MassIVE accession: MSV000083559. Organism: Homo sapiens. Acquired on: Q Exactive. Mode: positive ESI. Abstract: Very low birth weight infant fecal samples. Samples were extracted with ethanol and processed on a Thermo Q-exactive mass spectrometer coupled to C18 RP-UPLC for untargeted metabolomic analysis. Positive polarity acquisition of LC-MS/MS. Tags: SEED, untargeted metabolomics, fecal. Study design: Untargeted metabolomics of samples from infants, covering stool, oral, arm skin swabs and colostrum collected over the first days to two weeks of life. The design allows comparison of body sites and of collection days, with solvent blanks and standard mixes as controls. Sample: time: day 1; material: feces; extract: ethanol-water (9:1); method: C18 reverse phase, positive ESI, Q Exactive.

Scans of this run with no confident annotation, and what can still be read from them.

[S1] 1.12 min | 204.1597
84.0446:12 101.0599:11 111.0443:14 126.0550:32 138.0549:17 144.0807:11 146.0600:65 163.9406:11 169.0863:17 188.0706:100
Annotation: Tentative composition C10H22NO3+. This scan alone may not settle the call. Much of the strong signal is not assigned to this ion.

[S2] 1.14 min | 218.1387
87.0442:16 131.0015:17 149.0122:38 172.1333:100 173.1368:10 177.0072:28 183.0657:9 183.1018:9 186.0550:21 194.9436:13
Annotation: The ion is C10H20NO4+.

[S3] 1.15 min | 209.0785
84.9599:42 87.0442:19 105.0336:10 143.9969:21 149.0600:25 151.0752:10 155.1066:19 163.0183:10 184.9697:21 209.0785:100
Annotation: The ion is C9H14NaO4+. Another ion of the same compound would help confirm this.

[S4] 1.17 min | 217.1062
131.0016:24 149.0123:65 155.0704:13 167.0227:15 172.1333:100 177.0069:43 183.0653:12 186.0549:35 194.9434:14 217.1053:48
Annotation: Tentative composition C9H14N4NaO+. This scan alone may not settle the call. Much of the strong signal is not assigned to this ion.

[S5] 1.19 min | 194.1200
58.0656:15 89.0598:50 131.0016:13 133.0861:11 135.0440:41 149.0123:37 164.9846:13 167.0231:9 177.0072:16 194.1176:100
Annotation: C11H16NO2+; most likely C11H15NO2 as [M+H]+. No structure assigned. (p = 0.86).
Peaks: 194.1176 C11H16NO2+ (precursor); 135.0440 C8H7O2+ (C3H9N lost); 58.0656 C3H8N+

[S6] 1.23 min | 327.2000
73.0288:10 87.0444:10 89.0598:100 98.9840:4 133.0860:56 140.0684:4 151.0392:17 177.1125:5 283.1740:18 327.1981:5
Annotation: Tentatively heptaethylene glycol, OCCOCCOCCOCCOCCOCCOCCO (C14H30O8, [M+H]+). Class: Organooxygen compounds. (p = 0.58).
Ranked candidates for C14H30O8 [M+H]+: heptaethylene glycol, OCCOCCOCCOCCOCCOCCOCCO: 0.58; other: 0.42
Peaks: 327.1981 C14H31O8+ (precursor); 283.1740 C12H27O7+ (C2H4O lost); 177.1125 C8H17O4+; 151.0392 C8H7O3+; 133.0860 C6H13O3+; 89.0598 C4H9O2+; 87.0444 C4H7O2+; 73.0288 C3H5O2+

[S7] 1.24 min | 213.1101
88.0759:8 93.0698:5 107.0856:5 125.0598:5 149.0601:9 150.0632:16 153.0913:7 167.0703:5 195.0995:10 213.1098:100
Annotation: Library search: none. Formula: undetermined. Losses from the precursor: H2O to 195.0995. Small ions: 93.0698 C7H9+, 88.0759 C4H10NO+.

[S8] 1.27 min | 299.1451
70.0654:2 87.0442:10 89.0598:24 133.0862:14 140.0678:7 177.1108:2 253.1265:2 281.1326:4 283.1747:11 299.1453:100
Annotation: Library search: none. Formula: undetermined. Small ions: 133.0862 C6H13O3+, 89.0598 C4H9O2+, 87.0442 C4H7O2+, 70.0654 C4H8N+.

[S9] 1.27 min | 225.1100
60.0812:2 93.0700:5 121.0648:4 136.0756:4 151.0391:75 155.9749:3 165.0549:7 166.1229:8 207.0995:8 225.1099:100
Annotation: Tentative composition C10H18NaO4+. This scan alone may not settle the call.

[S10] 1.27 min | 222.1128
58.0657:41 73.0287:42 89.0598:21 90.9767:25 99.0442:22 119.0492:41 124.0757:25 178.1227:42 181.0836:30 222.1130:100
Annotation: Tentative composition C12H16NO3+. (p = 0.61).
Peaks: 222.1130 C12H16NO3+ (precursor); 178.1227 C11H16NO+ (CO2 lost); 124.0757 C7H10NO+ (C5H6O2 lost); 119.0492 C8H7O+; 99.0442 C5H7O2+; 73.0287 C3H5O2+; 58.0657 C3H8N+

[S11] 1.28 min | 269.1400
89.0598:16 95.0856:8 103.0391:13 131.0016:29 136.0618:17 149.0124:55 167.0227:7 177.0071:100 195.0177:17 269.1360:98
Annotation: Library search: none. Formula: undetermined. Small ions: 103.0391 C4H7O3+, 95.0856 C7H11+, 89.0598 C4H9O2+.

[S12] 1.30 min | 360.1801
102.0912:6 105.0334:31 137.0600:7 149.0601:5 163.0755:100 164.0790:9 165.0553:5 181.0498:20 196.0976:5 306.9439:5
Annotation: Tentatively Di(propylene glycol) dibenzoate, CC(COCC(C)OC(=O)c1ccccc1)OC(=O)c1ccccc1 (C20H22O5, [M+NH4]+). (p = 0.60).
Ranked candidates for C20H22O5 [M+NH4]+: Di(propylene glycol) dibenzoate, CC(COCC(C)OC(=O)c1ccccc1)OC(=O)c1ccccc1: 0.60; 2-(2-benzoyloxypropoxy)propyl benzoate, CC(COC(=O)c1ccccc1)OCC(C)OC(=O)c1ccccc1: 0.14; 2-(1-benzoyloxypropan-2-yloxy)propyl benzoate, CC(COC(=O)c1ccccc1)OC(C)COC(=O)c1ccccc1: 0.06; 3-(3-benzoyloxypropoxy)propyl benzoate, O=C(OCCCOCCCOC(=O)c1ccccc1)c1ccccc1: 0.04; other: 0.16
Peaks: 196.0976 C10H14NO3+; 181.0498 C9H9O4+; 165.0553 C9H9O3+; 163.0755 C10H11O2+; 149.0601 C9H9O2+; 137.0600 C8H9O2+; 105.0334 C7H5O+

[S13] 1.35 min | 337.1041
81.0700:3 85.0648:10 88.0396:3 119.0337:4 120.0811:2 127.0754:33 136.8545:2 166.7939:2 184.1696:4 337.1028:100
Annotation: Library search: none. Formula candidates: C15H17N2O7+ (score 0.34, explains 76%). Small ions: 120.0811 C8H10N+, 88.0396 C3H6NO2+, 85.0648 C5H9O+, 81.0700 C6H9+.

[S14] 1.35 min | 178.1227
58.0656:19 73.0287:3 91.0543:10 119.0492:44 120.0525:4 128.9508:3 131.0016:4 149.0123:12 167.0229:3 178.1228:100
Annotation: C11H16NO+; most likely C11H16NO as [M]+. No structure assigned. (p = 0.82).
Ranked candidates for C11H16NO [M]+: trimethyl(phenacyl)azanium, C[N+](C)(C)CC(=O)c1ccccc1: 0.51; other: 0.49
Peaks: 178.1228 C11H16NO+ (precursor); 119.0492 C8H7O+ (C3H9N lost); 91.0543 C7H7+ (C4H9NO lost); 58.0656 C3H8N+

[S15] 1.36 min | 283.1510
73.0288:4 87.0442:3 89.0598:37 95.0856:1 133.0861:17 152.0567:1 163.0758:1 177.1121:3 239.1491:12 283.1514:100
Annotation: Tentative composition C13H24NaO5+. This scan alone may not settle the call. (p = 0.83).
Peaks: 283.1514 C13H24NaO5+ (precursor); 177.1121 C8H17O4+; 133.0861 C6H13O3+; 89.0598 C4H9O2+; 87.0442 C4H7O2+; 73.0288 C3H5O2+

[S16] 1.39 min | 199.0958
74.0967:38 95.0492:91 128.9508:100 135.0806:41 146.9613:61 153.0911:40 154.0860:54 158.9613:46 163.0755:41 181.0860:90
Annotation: C10H15O4+; most likely C10H14O4 as [M+H]+. No structure assigned. This scan alone may not settle the call. (p = 0.87).
Ranked candidates for C10H14O4 [M+H]+: 1-(2-methyl-5-oxooxolan-2-yl)pentane-1,4-dione, CC(=O)CCC(=O)C1(C)CCC(=O)O1: 0.32; 2-(3-carboxy-2-hydroxypropyl)-3-methyl-2-cyclopentenone, CC1=C(CC(O)CC(=O)O)C(=O)CC1: 0.05; Stagonolide d, CC1OC(=O)CCC(O)C=CC2OC12: 0.04; other: 0.59
Peaks: 181.0860 C10H13O3+ (H2O lost); 163.0755 C10H11O2+ (2 H2O lost); 153.0911 C9H13O2+ (CH2O2 lost); 135.0806 C9H11O+ (CH2O2 + H2O lost); 95.0492 C6H7O+

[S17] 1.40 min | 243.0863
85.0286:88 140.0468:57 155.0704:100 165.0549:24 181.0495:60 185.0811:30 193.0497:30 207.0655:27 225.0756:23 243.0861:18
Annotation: Tentatively 2,3-dihydroxy-1-(4-hydroxy-3,5-dimethoxyphenyl)propan-1-one, COc1cc(C(=O)C(O)CO)cc(OC)c1O (C11H14O6, [M+H]+). (p = 0.57).
Ranked candidates for C11H14O6 [M+H]+: 2,3-dihydroxy-1-(4-hydroxy-3,5-dimethoxyphenyl)propan-1-one, COc1cc(C(=O)C(O)CO)cc(OC)c1O: 0.57; methyl 2-hydroxy-2-(4-hydroxy-3,5-dimethoxyphenyl)acetate, COC(=O)C(O)c1cc(OC)c(O)c(OC)c1: 0.03; other: 0.40
Peaks: 243.0861 C11H15O6+ (precursor); 225.0756 C11H13O5+ (H2O lost); 207.0655 C11H11O4+ (2 H2O lost); 193.0497 C10H9O4+ (CH6O2 lost); 185.0811 C9H13O4+ (C2H2O2 lost); 181.0495 C9H9O4+ (C2H6O2 lost); 165.0549 C9H9O3+ (C2H6O3 lost); 155.0704 C8H11O3+ (C3H4O3 lost); 140.0468 C7H8O3+•; 85.0286 C4H5O2+

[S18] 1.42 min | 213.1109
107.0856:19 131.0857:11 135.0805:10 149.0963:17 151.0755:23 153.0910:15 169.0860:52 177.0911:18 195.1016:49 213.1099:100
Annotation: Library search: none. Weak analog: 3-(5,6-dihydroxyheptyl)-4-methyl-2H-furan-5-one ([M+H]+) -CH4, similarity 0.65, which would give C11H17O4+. Formula: undetermined. Losses from the precursor: H2O to 195.1016, C2H4O2 to 153.0910. Small ions: 149.0963 C10H13O+, 107.0856 C8H11+.

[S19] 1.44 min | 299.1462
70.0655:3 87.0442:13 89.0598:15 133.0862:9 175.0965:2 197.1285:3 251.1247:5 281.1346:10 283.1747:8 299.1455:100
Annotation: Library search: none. Formula: undetermined. Losses from the precursor: H2O to 281.1346. Small ions: 133.0862 C6H13O3+, 89.0598 C4H9O2+, 87.0442 C4H7O2+, 70.0655 C4H8N+.

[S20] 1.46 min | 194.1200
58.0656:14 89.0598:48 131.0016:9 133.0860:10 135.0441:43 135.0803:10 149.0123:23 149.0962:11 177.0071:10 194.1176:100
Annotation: C11H16NO2+; most likely C11H15NO2 as [M+H]+. No structure assigned. (p = 0.82).
Peaks: 194.1176 C11H16NO2+ (precursor); 149.0962 C10H13O+ (CH3NO lost); 135.0803 C9H11O+ (C2H5NO lost); 135.0441 C8H7O2+ (C3H9N lost); 58.0656 C3H8N+

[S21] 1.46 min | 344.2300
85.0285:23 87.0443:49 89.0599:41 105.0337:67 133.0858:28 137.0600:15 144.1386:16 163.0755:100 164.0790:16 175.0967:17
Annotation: Likely heptaethylene glycol, OCCOCCOCCOCCOCCOCCOCCO (C14H30O8, [M+NH4]+). (p = 0.71).
Ranked candidates for C14H30O8 [M+NH4]+: heptaethylene glycol, OCCOCCOCCOCCOCCOCCOCCO: 0.71; other: 0.29
Peaks: 175.0967 C8H15O4+; 163.0755 C10H11O2+; 137.0600 C8H9O2+; 133.0858 C6H13O3+ from *CCOCCOCCO; 105.0337 C7H5O+; 89.0599 C4H9O2+ from *CCOCCO; 87.0443 C4H7O2+; 85.0285 C4H5O2+

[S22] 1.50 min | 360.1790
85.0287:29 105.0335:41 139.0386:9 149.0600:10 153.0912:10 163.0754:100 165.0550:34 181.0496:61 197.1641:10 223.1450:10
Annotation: C20H26NO5+; most likely C20H22O5 as [M+NH4]+. No structure assigned. (p = 0.70).
Ranked candidates for C20H22O5 [M+NH4]+: Di(propylene glycol) dibenzoate, CC(COCC(C)OC(=O)c1ccccc1)OC(=O)c1ccccc1: 0.09; 2-(2-benzoyloxypropoxy)propyl benzoate, CC(COC(=O)c1ccccc1)OCC(C)OC(=O)c1ccccc1: 0.04; 3-(3-benzoyloxypropoxy)propyl benzoate, O=C(OCCCOCCCOC(=O)c1ccccc1)c1ccccc1: 0.04; other: 0.83
Peaks: 181.0496 C9H9O4+; 165.0550 C9H9O3+; 163.0754 C10H11O2+; 153.0912 C9H13O2+; 149.0600 C9H9O2+; 139.0386 C7H7O3+; 105.0335 C7H5O+; 85.0287 C4H5O2+

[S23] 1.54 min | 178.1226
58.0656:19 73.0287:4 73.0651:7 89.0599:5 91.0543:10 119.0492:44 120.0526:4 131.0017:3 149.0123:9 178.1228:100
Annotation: C11H16NO+; most likely C11H16NO as [M]+. No structure assigned. (p = 0.80).
Ranked candidates for C11H16NO [M]+: trimethyl(phenacyl)azanium, C[N+](C)(C)CC(=O)c1ccccc1: 0.50; other: 0.50
Peaks: 178.1228 C11H16NO+ (precursor); 119.0492 C8H7O+ (C3H9N lost); 91.0543 C7H7+ (C4H9NO lost); 73.0651 C4H9O+; 58.0656 C3H8N+

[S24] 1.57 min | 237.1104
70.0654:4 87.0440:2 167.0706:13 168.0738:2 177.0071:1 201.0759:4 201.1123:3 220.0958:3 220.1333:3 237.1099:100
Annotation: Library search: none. Formula: undetermined. Small ions: 87.0440 C4H7O2+, 70.0654 C4H8N+.

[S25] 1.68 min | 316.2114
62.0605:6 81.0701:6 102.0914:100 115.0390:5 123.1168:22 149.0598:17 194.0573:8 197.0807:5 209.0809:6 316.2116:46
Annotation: C16H30NO5+; most likely C16H29NO5 as [M+H]+. No structure assigned. This scan alone may not settle the call. (p = 0.91).
Ranked candidates for C16H29NO5 [M+H]+: COC(=O)CCC(=O)OCCN1C(C)(C)CC(O)CC1(C)C: 0.40; C=C(CC(=O)OC)OOCCN1C(C)(C)CC(O)CC1(C)C: 0.04; other: 0.56
Peaks: 316.2116 C16H30NO5+ (precursor); 149.0598 C9H9O2+; 123.1168 C9H15+; 115.0390 C5H7O3+; 102.0914 C5H12NO+; 81.0701 C6H9+; 62.0605 C2H8NO+

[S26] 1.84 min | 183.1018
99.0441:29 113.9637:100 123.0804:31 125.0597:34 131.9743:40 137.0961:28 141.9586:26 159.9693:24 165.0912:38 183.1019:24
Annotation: C10H15O3+; most likely C10H14O3 as [M+H]+. No structure assigned. (p = 0.78).
Peaks: 183.1019 C10H15O3+ (precursor); 165.0912 C10H13O2+ (H2O lost); 137.0961 C9H13O+ (CH2O2 lost); 125.0597 C7H9O2+ (C3H6O lost); 123.0804 C8H11O+ (C2H4O2 lost); 99.0441 C5H7O2+ (C5H8O lost)

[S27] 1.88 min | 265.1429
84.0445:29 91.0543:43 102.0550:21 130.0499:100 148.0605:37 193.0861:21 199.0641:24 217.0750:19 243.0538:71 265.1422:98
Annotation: The ion is C15H21O4+. This scan alone may not settle the call. Much of the strong signal is not assigned to this ion.

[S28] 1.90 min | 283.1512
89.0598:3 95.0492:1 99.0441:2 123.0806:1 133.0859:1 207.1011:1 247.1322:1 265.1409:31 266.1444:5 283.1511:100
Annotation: C13H24NaO5+; most likely C13H24O5 as [M+Na]+. No structure assigned. (p = 0.80).
Peaks: 283.1511 C13H24NaO5+ (precursor); 265.1409 C13H22NaO4+ (H2O lost); 99.0441 C5H7O2+; 89.0598 C4H9O2+

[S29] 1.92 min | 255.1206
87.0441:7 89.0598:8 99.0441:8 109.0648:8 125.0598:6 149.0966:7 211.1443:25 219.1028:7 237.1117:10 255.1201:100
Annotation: Tentative composition C11H20NaO5+. This scan alone may not settle the call. (p = 0.72).
Peaks: 255.1201 C11H20NaO5+ (precursor); 149.0966 C10H13O+; 125.0598 C7H9O2+; 109.0648 C7H9O+; 99.0441 C5H7O2+; 89.0598 C4H9O2+; 87.0441 C4H7O2+

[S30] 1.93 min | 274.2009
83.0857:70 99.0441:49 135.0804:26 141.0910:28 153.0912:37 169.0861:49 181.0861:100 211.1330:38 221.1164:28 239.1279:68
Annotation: Tentative composition C14H28NO4+. (p = 0.81).
Peaks: 211.1330 C12H19O3+ (C2H9NO lost); 141.0910 C8H13O2+; 135.0804 C9H11O+; 99.0441 C5H7O2+; 83.0857 C6H11+
